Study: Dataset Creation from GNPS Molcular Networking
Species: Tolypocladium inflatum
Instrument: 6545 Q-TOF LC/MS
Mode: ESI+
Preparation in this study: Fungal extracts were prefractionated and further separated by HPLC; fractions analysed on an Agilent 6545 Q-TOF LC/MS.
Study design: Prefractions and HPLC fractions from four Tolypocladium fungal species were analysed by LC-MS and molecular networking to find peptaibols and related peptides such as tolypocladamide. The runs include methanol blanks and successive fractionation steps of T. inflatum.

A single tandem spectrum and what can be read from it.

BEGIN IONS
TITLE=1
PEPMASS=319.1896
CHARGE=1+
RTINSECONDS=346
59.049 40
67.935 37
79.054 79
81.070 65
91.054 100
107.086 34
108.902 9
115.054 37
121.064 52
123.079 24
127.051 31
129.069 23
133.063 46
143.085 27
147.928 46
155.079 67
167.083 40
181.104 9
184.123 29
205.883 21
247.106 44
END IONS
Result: Tentative composition C19H27O4+.
Candidates for C19H26O4 [M+H]+, with the chance of each: CC1(C)OCC(CC=CCCCC(=O)O)C(c2ccccc2)O1, p=17%; 7-(2,2-dimethyl-4-phenyl-1,3-dioxan-5-yl)hept-2-enoic acid, CC1(C)OCC(CCCCC=CC(=O)O)C(c2ccccc2)O1, p=5%; other, p=78%
Fragment ions: 59.049 C3H7O+; 79.054 C6H7+; 81.070 C6H9+; 91.054 C7H7+; 107.086 C8H11+; 115.054 C9H7+; 121.064 C8H9O+; 143.085 C11H11+
